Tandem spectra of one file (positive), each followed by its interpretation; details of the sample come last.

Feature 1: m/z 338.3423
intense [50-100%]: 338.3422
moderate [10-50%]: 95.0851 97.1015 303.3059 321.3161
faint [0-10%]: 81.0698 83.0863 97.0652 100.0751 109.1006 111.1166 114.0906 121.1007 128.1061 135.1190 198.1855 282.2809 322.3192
Losses from the precursor: NH3 to 321.3161, H2O + NH3 to 303.3059. A weak lead: FA 22:1 amide, C22H43NO, [M+H]+. (p = 0.50). RT 447 s.

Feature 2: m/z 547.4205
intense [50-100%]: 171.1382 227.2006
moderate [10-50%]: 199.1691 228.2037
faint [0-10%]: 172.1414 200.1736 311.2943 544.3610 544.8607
[M+H]+ of C30H58O8; a weak lead is CCCCCCCCCCCC(=O)OCCOCCOCCOCCOCCOC(=O)CCCCCCC or something close to it. (p = 0.70). RT 414 s.
Possible structures for C30H58O8 [M+H]+ (probability): CCCCCCCCCCCC(=O)OCCOCCOCCOCCOCCOC(=O)CCCCCCC 0.70; CCCCCCCCCCCC(=O)OCCOCCOCCOCCOCCOC(=O)C(CC)CCCC 0.08; something else 0.22

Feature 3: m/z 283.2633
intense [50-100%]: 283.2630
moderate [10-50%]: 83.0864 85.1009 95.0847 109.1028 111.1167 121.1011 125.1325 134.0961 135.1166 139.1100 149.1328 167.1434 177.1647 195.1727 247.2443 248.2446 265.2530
Losses from the precursor: H2O to 265.2530. The ion is C18H35O2+. May be an in-source fragment. (p = 1.00). RT 401 s.

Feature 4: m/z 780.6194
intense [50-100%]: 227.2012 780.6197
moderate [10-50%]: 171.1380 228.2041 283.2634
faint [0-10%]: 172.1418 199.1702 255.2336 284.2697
Ion formula probably C42H86NO11+. (p = 0.57). RT 455 s.
Possible structures for C42H82O11 [M+NH4]+ (probability): CCCCCCCCCCCCCC(=O)OCCOCCOCCOCCOCCOCCOCCOCCOC(=O)CCCCCCCCCCC (in silico) 0.14; something else 0.86

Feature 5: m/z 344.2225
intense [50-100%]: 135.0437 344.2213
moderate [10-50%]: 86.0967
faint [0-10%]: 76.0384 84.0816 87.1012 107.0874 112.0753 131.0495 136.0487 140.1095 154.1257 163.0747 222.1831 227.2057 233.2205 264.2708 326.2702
Likely formula C21H29NO3 ([M+H]+, ion C21H30NO3+). A better scan would help confirm this. (p = 0.78). RT 292 s.
Possible structures for C21H29NO3 [M+H]+ (probability): Piperolein B, O=C(CCCCCCC=Cc1ccc2c(c1)OCO2)N1CCCCC1 0.29; O=C(CCCCCCCC=Cc1ccc2c(c1)OCO2)N1CCCC1 0.03; something else 0.68

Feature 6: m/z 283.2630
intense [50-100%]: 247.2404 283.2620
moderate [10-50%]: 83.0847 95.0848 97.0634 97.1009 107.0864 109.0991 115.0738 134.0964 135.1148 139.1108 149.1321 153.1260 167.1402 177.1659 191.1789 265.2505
Losses from the precursor: 2 H2O to 247.2404. The ion is C18H35O2+. A better scan would help confirm this. RT 402 s.

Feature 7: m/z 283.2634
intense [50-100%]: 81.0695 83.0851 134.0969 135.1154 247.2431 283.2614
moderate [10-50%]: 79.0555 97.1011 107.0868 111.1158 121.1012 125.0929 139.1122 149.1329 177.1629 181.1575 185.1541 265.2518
Losses from the precursor: H2O to 265.2518, 2 H2O to 247.2431. The ion is C18H35O2+. May be an in-source fragment. (p = 1.00). RT 402 s.

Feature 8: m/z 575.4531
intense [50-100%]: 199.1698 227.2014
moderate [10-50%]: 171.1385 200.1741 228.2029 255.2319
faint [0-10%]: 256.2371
[M+H]+ of C32H62O8; probably CCCCCCCCCCCC(=O)OCCOCCOCCOCCOCCOC(=O)CCCCCCCCC or a near isomer. (p = 0.71). RT 448 s.
Possible structures for C32H62O8 [M+H]+ (probability): CCCCCCCCCCCC(=O)OCCOCCOCCOCCOCCOC(=O)CCCCCCCCC 0.71; something else 0.29

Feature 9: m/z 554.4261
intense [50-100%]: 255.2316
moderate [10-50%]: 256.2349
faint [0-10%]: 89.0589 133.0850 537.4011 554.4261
[M+NH4]+ of C28H56O9; probably CCCCCCCCCCCCCC(=O)OCCOCCOCCOCCOCCOCCOCCO or a near isomer. (p = 0.74). RT 315 s.
Possible structures for C28H56O9 [M+NH4]+ (probability): CCCCCCCCCCCCCC(=O)OCCOCCOCCOCCOCCOCCOCCO 0.74; something else 0.26

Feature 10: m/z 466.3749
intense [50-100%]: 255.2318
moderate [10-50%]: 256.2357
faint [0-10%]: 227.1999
[M+NH4]+ of C24H48O7; a weak lead is CCCCCCCCCCCCCC(=O)OCCOCCOCCOCCOCCO or something close to it. Class: Fatty Acyls. (p = 0.67). RT 321 s.
Possible structures for C24H48O7 [M+NH4]+ (probability): CCCCCCCCCCCCCC(=O)OCCOCCOCCOCCOCCO 0.67; something else 0.33

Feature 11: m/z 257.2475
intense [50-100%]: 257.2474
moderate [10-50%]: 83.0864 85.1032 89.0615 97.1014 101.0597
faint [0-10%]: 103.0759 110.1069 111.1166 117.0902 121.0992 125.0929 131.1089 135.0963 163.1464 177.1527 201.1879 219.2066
Likely formula C16H32O2 ([M+H]+, ion C16H33O2+). RT 395 s.

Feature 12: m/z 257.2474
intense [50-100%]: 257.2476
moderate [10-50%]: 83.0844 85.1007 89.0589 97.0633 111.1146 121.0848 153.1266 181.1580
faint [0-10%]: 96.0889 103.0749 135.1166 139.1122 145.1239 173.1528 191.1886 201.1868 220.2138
The ion is C16H33O2+. RT 394 s.

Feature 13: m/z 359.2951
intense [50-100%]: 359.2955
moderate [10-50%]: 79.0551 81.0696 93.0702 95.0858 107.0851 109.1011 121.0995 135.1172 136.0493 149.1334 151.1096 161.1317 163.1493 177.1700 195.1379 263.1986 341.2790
The ion is C24H39O2+. RT 296 s.

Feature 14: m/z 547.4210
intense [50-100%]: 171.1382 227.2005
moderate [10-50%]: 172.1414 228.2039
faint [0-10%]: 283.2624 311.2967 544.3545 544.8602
[M+H]+ of C30H58O8; a weak lead is CCCCCCCCCCCC(=O)OCCOCCOCCOCCOCCOC(=O)CCCCCCC or something close to it. (p = 0.70). RT 417 s.
Possible structures for C30H58O8 [M+H]+ (probability): CCCCCCCCCCCC(=O)OCCOCCOCCOCCOCCOC(=O)CCCCCCC 0.70; CCCCCCCCCCCC(=O)OCCOCCOCCOCCOCCOC(=O)C(CC)CCCC 0.08; something else 0.22

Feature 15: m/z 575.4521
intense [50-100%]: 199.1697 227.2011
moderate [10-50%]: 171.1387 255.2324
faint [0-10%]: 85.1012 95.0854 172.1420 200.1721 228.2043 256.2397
[M+H]+ of C32H62O8; probably CCCCCCCCCCCC(=O)OCCOCCOCCOCCOCCOC(=O)CCCCCCCCC or a near isomer. (p = 0.71). RT 448 s.
Possible structures for C32H62O8 [M+H]+ (probability): CCCCCCCCCCCC(=O)OCCOCCOCCOCCOCCOC(=O)CCCCCCCCC 0.71; something else 0.29

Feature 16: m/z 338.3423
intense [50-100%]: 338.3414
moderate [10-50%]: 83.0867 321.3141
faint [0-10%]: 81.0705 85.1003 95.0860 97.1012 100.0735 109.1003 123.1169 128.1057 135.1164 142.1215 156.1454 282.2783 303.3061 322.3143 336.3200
Losses from the precursor: NH3 to 321.3141, H2O + NH3 to 303.3061, C4H8 to 282.2783. A weak lead: FA 22:1 amide, C22H43NO, [M+H]+. RT 445 s.

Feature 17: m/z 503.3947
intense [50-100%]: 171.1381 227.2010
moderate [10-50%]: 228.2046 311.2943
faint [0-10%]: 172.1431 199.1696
[M+H]+ of C28H54O7; a weak lead is CCCCCCCCCCCC(=O)OCCOCCOCCOCCOC(=O)CCCCCCC or something close to it. (p = 0.67). RT 426 s.
Possible structures for C28H54O7 [M+H]+ (probability): CCCCCCCCCCCC(=O)OCCOCCOCCOCCOC(=O)CCCCCCC 0.67; something else 0.33

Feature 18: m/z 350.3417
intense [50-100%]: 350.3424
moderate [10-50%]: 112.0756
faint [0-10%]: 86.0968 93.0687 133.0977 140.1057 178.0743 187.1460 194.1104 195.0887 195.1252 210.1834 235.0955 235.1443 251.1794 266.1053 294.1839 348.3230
Ion formula probably C23H44NO+. RT 450 s.

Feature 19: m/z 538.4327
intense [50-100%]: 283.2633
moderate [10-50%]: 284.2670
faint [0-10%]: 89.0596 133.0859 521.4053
[M+NH4]+ of C28H56O8; probably CCCCCCCCCCCCCCCC(=O)OCCOCCOCCOCCOCCOCCO or a near isomer. (p = 0.72). RT 360 s.
Possible structures for C28H56O8 [M+NH4]+ (probability): CCCCCCCCCCCCCCCC(=O)OCCOCCOCCOCCOCCOCCO 0.72; something else 0.28

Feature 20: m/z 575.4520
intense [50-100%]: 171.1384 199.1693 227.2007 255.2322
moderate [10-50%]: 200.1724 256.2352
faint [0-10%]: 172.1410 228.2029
Ion formula probably C32H63O8+. (p = 0.64). RT 449 s.
Possible structures for C32H62O8 [M+H]+ (probability): CCCCCCCCCCCCCC(=O)OCCOCCOCCOCCOCCOC(=O)CCCCCCC (in silico) 0.16; something else 0.84

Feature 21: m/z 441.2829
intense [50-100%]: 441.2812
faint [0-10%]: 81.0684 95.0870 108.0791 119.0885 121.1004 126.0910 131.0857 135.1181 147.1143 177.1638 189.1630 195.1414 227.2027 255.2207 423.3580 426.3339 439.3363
Small ions: 131.0857 C10H11+, 121.1004 C9H13+. No formula scored well. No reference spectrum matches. RT 325 s.

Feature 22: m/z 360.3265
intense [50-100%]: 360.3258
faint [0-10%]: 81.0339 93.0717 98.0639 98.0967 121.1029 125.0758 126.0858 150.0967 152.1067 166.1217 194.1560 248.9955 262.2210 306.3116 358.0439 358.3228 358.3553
Ion formula probably C24H42NO+. RT 444 s.

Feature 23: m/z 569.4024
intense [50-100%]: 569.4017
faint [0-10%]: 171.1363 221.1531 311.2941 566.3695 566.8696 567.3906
The ion is C30H58NaO8+. Another ion of the same compound would help confirm this. RT 414 s.

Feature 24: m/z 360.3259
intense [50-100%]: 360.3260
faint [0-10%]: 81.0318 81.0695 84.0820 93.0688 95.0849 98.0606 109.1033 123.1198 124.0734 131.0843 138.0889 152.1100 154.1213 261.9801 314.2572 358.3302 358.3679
Small ions: 98.0606 C5H8NO+, 95.0849 C7H11+, 93.0688 C7H9+, 81.0695 C6H9+. No formula scored well. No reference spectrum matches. RT 442 s.

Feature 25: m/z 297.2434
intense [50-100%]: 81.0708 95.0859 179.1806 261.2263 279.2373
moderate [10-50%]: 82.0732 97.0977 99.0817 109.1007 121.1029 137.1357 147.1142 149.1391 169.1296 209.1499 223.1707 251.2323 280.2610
The ion is C18H33O3+. Much of the strong signal is not assigned to this ion. RT 293 s.

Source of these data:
Organism: Homo sapiens
Acquired on: maXis
Study design: Fecal swab extracts from American Gut participants were profiled by untargeted LC-MS/MS. The design compares people who eat more than 30 types of plants per week with those who eat fewer than 10.
Extract: 90% ethanol-water
Material: feces (swab extract)
Title: AMG Veg 500 09222016
